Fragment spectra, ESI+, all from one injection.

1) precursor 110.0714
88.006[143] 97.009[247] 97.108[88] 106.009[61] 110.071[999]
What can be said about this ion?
C5H8N3+; most likely C5H7N3 as [M+H]+. No structure assigned. Retention time: 9.9 min.

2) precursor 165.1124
83.059[224] 96.054[48] 107.061[48][C6H7N2+ loss of C2H6N2] 116.953[49] 121.076[42][C7H9N2+ loss of CH4N2] 122.081[35] 123.085[77] 124.086[697][C6H10N3+ loss of C2H3N] 125.039[37] 125.085[150] 141.064[27] 147.093[37] 148.086[143][C8H10N3+ loss of NH3] 149.085[115] 165.112[999][C8H13N4+ (precursor)]
What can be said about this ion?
The ion is C8H13N4+. A better scan would help confirm this. Retention time: 9.9 min.

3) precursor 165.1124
77.039[26][C6H5+ loss of C2H8N4] 80.947[31] 82.066[33][C5H8N+ loss of C3H5N3] 83.061[138][C4H7N2+ loss of C4H6N2] 84.055[32][C3H6N3+ loss of C5H7N] 107.059[102][C6H7N2+ loss of C2H6N2] 124.086[172][C6H10N3+ loss of C2H3N] 125.081[161][C5H9N4+ loss of C3H4] 134.082[23] 137.081[16][C6H9N4+ loss of C2H4] 147.066[19] 147.093[13] 148.088[194] 165.114[999][C8H13N4+ (precursor)]
What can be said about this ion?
The ion is C8H13N4+. Retention time: 10.0 min.

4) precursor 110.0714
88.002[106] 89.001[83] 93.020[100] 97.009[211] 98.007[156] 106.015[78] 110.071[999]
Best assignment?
The ion is C5H8N3+. A better scan would help confirm this. Retention time: 10.0 min.

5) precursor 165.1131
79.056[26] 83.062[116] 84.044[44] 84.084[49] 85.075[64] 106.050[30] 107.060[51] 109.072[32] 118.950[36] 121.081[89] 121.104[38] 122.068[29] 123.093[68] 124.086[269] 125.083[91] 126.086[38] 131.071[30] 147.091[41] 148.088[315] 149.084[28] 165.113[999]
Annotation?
The ion is C8H13N4+. A better scan would help confirm this. Retention time: 10.0 min.

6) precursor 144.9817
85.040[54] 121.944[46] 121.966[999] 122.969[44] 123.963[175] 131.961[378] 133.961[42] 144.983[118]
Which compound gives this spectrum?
Likely inorganic or metal-containing ion. Retention time: 10.0 min.

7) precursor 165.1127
81.041[42] 83.061[176][C4H7N2+ loss of C4H6N2] 107.008[44] 107.058[65] 108.055[49][C5H6N3+ loss of C3H7N] 109.072[62] 110.080[32] 123.077[25] 123.094[35] 124.084[104] 125.083[115] 137.105[41] 138.090[26] 148.087[330][C8H10N3+ loss of NH3] 149.079[39] 165.112[999][C8H13N4+ (precursor)]
Identity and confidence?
The ion is C8H13N4+. A better scan would help confirm this. Retention time: 10.0 min.

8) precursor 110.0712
93.043[57][C5H5N2+ loss of NH3] 97.011[41] 110.070[999][C5H8N3+ (precursor)]
Annotation?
C5H8N3+; most likely C5H7N3 as [M+H]+. No structure assigned. Retention time: 10.0 min.
Candidates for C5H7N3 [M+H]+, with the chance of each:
  3,4-diaminopyridine, N=c1cc[nH]cc1N, p=0.24
  2,4-diaminopyridine, Nc1ccnc(N)c1, p=0.06
  2-amino-4-methylpyrimidine, Cc1ccnc(N)n1, p=0.04
  5-imino-4-methylpyrrol-2-amine, CC1=CC(N)=NC1=N, p=0.04
  Brunfelsamidine (Pyrrole-3-carboxamidine), NC(N)=C1C=CN=C1, p=0.03
  other, p=0.59

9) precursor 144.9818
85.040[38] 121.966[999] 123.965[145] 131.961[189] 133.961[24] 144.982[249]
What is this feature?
Likely inorganic or metal-containing ion. Retention time: 10.0 min.

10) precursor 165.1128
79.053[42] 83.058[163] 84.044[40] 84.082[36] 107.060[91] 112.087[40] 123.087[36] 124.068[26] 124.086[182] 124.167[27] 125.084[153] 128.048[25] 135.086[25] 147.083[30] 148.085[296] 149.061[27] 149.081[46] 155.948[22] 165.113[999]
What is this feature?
The ion is C8H13N4+. A better scan would help confirm this. Retention time: 10.0 min.

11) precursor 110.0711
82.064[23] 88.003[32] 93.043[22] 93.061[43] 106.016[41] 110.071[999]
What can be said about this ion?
C5H8N3+; most likely C5H7N3 as [M+H]+. No structure assigned. Retention time: 10.0 min.

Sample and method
Study organism: Homo sapiens
Mass spectrometer: maXis
Study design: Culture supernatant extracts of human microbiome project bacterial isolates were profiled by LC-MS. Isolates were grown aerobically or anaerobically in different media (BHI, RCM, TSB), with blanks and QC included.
Medium: tryptic soy broth
Material: culture supernatant
Method: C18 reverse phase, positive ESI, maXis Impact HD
Extract: SPE, 100% methanol elution
Strain: Deinococcus grandis SK125
Setting: anaerobic
Project: HMP cultures full set
MassIVE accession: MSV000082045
